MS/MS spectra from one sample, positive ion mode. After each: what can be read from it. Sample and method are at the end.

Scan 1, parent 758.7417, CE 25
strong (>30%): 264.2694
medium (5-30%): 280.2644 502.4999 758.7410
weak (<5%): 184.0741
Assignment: Best ion formula, uncertain: C50H96NO3+. Another ion of the same compound would help confirm this. Retention time: 958 s.

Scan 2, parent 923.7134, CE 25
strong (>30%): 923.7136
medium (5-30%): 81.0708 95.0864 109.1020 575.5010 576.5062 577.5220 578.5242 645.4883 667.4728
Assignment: Ion C59H96NaO6+, likely [M+Na]+ of C59H96O6; structure open. Likely class: Glycerolipids. A better scan would help confirm this. (p = 0.87) The spectrum may be mixed. Retention time: 959 s.
Annotated peaks: 81.0708 C6H9+; 95.0864 C7H11+; 109.1020 C8H13+; 645.4883 C41H66NaO4+; 667.4728 C43H64NaO4+; 923.7136 C59H96NaO6+ (precursor)

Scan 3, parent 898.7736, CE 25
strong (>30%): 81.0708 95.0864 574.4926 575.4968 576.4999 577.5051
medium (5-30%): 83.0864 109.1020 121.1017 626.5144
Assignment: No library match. No confident formula. By mass alone: 121.1017 C9H13+, 109.1020 C8H13+, 95.0864 C7H11+, 83.0864 C6H11+, 81.0708 C6H9+. Retention time: 960 s.

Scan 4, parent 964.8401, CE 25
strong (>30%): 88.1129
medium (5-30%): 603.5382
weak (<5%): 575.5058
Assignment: Best ion formula, uncertain: C62H110NO6+. A better scan would help confirm this. (p = 0.71). Retention time: 960 s.
Annotated peaks: 88.1129 C5H14N+; 603.5382 C39H71O4+

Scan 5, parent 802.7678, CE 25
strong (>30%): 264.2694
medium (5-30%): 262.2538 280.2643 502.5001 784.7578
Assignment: Ion C52H100NO4+, likely [M+H]+ of C52H99NO4; structure open. Retention time: 960 s.

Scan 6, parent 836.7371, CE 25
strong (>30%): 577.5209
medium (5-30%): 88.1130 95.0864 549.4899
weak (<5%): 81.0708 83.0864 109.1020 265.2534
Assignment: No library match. No confident formula. By mass alone: 95.0864 C7H11+, 88.1130 C5H14N+. Retention time: 961 s.

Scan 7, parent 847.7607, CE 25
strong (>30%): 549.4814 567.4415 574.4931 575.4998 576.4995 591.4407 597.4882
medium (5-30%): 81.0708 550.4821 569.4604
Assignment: The ion is C53H100NO6+. The selected precursor is its M+1 isotope peak. The spectrum may be mixed. Retention time: 961 s.

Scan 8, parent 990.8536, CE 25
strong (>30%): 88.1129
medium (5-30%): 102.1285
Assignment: Best ion formula, uncertain: C64H112NO6+. Likely class: Glycerolipids. A better scan would help confirm this. (p = 0.82). Retention time: 961 s.

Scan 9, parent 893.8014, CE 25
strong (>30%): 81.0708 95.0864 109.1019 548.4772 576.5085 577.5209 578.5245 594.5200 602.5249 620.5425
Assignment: The ion is C55H106NO7+. The selected precursor is its M+1 isotope peak. The spectrum may be mixed. Retention time: 962 s.

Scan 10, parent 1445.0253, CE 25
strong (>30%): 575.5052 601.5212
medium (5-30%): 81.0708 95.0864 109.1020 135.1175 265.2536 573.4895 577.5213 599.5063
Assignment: Best ion formula, uncertain: C79H148NO17P2+. Some main peaks are unassigned, so the spectrum may be mixed. Retention time: 962 s.

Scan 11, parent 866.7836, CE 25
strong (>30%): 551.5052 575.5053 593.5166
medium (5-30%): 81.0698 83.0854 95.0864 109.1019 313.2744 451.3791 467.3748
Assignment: The ion is C53H104NO7+. Likely class: Glycerolipids. (p = 0.96). Retention time: 964 s.
Annotated peaks: 81.0698 C6H9+; 83.0854 C6H11+; 95.0864 C7H11+; 109.1019 C8H13+; 467.3748 C28H51O5+; 593.5166 C37H69O5+

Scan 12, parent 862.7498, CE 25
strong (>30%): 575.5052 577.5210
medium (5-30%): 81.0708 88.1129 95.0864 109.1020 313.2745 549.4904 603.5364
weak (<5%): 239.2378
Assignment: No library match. No confident formula. By mass alone: 109.1020 C8H13+, 95.0864 C7H11+, 88.1129 C5H14N+, 81.0708 C6H9+. Retention time: 965 s.

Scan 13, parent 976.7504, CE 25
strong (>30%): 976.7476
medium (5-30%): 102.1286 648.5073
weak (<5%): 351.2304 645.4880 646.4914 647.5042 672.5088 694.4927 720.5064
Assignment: The ion is C63H100NaO6+. The selected precursor is its M+1 isotope peak. Retention time: 965 s.

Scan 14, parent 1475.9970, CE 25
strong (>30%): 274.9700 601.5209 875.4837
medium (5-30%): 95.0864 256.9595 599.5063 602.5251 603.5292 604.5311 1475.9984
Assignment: Best ion formula, uncertain: C81H146NaO17P2+. Some main peaks are unassigned, so the spectrum may be mixed. Retention time: 965 s.

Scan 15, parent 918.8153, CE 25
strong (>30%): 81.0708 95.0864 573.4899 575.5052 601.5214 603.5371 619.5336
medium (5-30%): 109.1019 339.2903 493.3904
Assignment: Ion C57H108NO7+, likely [M+NH4]+ of C57H104O7; structure open. Likely class: Glycerolipids. (p = 0.89) The spectrum may be mixed. Retention time: 965 s.
Annotated peaks: 81.0708 C6H9+; 95.0864 C7H11+; 109.1019 C8H13+; 573.4899 C37H65O4+; 601.5214 C39H69O4+; 603.5371 C39H71O4+; 619.5336 C39H71O5+

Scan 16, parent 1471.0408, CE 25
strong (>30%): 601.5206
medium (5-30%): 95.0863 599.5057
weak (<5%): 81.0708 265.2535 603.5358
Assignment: The ion is C81H150NO17P2+. Some main peaks are unassigned, so the spectrum may be mixed. Retention time: 965 s.

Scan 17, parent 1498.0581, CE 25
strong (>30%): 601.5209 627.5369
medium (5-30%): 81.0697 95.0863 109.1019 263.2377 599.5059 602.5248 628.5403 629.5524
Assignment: Best ion formula, uncertain: C83H152NO17P2+. The selected precursor is its M+1 isotope peak. Retention time: 966 s.

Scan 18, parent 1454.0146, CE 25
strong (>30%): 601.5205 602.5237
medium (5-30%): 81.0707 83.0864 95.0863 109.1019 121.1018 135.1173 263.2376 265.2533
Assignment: The ion is C81H147O17P2+. Some main peaks are unassigned, so the spectrum may be mixed. Retention time: 966 s.

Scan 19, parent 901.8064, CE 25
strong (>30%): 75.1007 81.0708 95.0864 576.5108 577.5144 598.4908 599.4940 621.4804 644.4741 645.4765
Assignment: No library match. No confident formula. By mass alone: 95.0864 C7H11+, 81.0708 C6H9+. Retention time: 967 s.

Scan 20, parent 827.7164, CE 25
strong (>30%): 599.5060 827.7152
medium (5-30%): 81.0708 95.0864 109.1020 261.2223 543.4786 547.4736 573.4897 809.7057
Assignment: Ion C53H95O6+, likely [M+H]+ of C53H94O6; structure open. (p = 0.84). Retention time: 967 s.
Annotated peaks: 81.0708 C6H9+; 95.0864 C7H11+; 109.1020 C8H13+; 261.2223 C18H29O+; 599.5060 C39H67O4+; 809.7057 C53H93O5+ (loss of H2O); 827.7152 C53H95O6+ (precursor)

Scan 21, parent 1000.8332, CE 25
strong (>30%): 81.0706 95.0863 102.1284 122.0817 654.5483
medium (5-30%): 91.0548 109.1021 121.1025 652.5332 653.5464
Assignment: The ion is C65H110NO6+. Likely class: Glycerolipids. A better scan would help confirm this. (p = 0.95). Retention time: 967 s.
Annotated peaks: 81.0706 C6H9+; 91.0548 C7H7+; 95.0863 C7H11+; 109.1021 C8H13+; 121.1025 C9H13+; 652.5332 C42H70NO4+; 654.5483 C42H72NO4+

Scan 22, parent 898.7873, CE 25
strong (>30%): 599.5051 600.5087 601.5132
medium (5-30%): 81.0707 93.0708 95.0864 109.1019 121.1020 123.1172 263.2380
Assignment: Best ion formula, uncertain: C57H104NO6+. Likely class: Glycerolipids. A better scan would help confirm this. (p = 0.78). Retention time: 968 s.
Annotated peaks: 81.0707 C6H9+; 93.0708 C7H9+; 95.0864 C7H11+; 109.1019 C8H13+; 121.1020 C9H13+; 123.1172 C9H15+; 263.2380 C18H31O+; 601.5132 C38H67NO4+•

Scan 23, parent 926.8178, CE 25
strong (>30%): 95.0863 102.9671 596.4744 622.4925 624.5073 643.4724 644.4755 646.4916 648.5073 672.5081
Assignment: Best ion formula, uncertain: C59H108NO6+. A better scan would help confirm this. Retention time: 968 s.

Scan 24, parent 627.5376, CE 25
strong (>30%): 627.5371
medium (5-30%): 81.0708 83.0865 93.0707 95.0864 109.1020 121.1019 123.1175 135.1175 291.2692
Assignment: Ion C41H71O4+, likely [M+H-H2O]+ of C41H72O5; structure open. Likely class: Glycerolipids. (p = 0.84). Retention time: 968 s.
Annotated peaks: 81.0708 C6H9+; 83.0865 C6H11+; 93.0707 C7H9+; 95.0864 C7H11+; 109.1020 C8H13+; 121.1019 C9H13+; 123.1175 C9H15+; 135.1175 C10H15+; 627.5371 C41H71O4+ (precursor)

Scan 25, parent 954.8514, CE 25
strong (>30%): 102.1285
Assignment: Best ion formula, uncertain: C61H112NO6+. (p = 0.77). Retention time: 969 s.

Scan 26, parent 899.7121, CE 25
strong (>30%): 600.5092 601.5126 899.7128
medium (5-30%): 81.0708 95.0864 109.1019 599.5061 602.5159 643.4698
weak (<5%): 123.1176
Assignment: Best ion formula, uncertain: C57H96NaO6+. A better scan would help confirm this. The spectrum may be mixed. Retention time: 969 s.

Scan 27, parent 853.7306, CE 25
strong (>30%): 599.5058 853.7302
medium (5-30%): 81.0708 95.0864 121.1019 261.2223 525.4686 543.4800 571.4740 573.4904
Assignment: Ion C55H97O6+, likely [M+H]+ of C55H96O6; structure open. (p = 0.85). Retention time: 969 s.
Annotated peaks: 81.0708 C6H9+; 95.0864 C7H11+; 121.1019 C9H13+; 261.2223 C18H29O+; 525.4686 C36H61O2+; 543.4800 C36H63O3+; 573.4904 C37H65O4+; 599.5058 C39H67O4+; 853.7302 C55H97O6+ (precursor)

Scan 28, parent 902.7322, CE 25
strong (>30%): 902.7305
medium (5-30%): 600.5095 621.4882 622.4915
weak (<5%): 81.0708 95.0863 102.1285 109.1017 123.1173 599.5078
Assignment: The ion is C57H98NaO6+. The selected precursor is its M+1 isotope peak. Retention time: 969 s.

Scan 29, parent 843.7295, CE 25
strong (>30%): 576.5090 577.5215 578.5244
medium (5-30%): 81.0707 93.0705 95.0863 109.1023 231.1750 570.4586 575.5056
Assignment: The ion is C53H96NO6+. Likely class: Glycerolipids. The selected precursor is its M+1 isotope peak. (p = 0.94). Retention time: 969 s.

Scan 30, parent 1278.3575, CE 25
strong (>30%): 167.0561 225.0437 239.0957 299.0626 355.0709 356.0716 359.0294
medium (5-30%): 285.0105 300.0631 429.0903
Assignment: Reads as siloxane background ion. (p = 0.95). Retention time: 970 s.

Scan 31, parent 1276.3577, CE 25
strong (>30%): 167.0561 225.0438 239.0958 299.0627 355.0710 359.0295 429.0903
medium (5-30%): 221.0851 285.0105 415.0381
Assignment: Reads as siloxane background ion. (p = 0.95). Retention time: 970 s.

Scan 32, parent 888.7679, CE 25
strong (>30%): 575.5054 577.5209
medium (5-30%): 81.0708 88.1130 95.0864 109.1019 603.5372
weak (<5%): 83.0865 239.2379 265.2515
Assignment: The ion is C55H102NO7+. Retention time: 970 s.

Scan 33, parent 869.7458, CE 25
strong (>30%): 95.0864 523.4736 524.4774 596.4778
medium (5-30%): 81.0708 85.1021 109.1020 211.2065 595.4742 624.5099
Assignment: The ion is C55H98NO6+. The selected precursor is its M+1 isotope peak. Retention time: 970 s.

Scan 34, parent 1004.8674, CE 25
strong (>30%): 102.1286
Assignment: Best ion formula, uncertain: C65H114NO6+. Likely class: Glycerolipids. (p = 0.80). Retention time: 971 s.

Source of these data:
Acquired on: Thermo Q Exactive Plus Orbitrap
This injection: run type: pooled QC; method: positive mode, reversed phase C18; chromatography: Reversed phase; ACQUITY UPLC CSH C18 (100 x 2.1mm,1.7um); material: Liver
Project: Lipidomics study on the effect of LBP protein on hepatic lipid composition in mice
